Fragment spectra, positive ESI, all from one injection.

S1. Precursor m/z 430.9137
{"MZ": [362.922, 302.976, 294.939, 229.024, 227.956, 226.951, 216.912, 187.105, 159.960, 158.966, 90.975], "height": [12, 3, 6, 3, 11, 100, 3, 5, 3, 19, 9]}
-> Likely inorganic or metal-containing ion. (p = 0.80). Eluted at 9.9 min.

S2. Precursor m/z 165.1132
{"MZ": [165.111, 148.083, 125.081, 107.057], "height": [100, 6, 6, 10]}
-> Ion formula C8H13N4+; adduct and structure open. This scan alone may not settle the call. Eluted at 9.9 min.

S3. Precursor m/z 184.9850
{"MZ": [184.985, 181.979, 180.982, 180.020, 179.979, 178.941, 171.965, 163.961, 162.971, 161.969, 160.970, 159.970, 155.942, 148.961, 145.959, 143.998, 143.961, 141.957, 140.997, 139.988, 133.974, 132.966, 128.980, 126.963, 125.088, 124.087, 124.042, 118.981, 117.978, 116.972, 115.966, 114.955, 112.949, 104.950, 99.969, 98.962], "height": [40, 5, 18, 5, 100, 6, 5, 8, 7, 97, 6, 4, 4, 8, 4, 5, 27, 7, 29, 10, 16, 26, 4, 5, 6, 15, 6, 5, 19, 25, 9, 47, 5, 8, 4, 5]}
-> Likely inorganic or metal-containing ion. (p = 0.80). Eluted at 10.0 min.

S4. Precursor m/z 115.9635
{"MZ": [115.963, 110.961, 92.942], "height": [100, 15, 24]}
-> Likely inorganic or metal-containing ion. This scan alone may not settle the call. (p = 0.78). Eluted at 10.0 min.

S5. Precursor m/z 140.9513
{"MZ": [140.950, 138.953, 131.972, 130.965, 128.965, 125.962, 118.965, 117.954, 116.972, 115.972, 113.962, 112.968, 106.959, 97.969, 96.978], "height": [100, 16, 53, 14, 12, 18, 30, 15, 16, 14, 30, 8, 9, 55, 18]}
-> Likely inorganic or metal-containing ion. This scan alone may not settle the call. (p = 0.75). Eluted at 10.0 min.

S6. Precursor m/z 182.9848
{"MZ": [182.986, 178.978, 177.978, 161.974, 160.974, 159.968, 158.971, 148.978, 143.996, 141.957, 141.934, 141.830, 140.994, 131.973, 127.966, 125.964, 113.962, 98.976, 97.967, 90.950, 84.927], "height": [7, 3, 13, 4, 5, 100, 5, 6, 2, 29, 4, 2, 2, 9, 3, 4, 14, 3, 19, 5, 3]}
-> Likely inorganic or metal-containing ion. (p = 0.80). Eluted at 10.0 min.

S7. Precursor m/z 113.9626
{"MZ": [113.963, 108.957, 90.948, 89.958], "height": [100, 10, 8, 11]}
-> Likely iron adduct ion: FeC2H4NO+. This scan alone may not settle the call. (p = 0.94). Eluted at 10.0 min.

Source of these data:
Organism or sample type: Staphylococcus aureus
Instrument: maXis
Preparation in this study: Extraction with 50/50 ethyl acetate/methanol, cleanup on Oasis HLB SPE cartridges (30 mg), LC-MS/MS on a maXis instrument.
Clinical group: atopic dermatitis
Material: bacterial isolate extract
Extract: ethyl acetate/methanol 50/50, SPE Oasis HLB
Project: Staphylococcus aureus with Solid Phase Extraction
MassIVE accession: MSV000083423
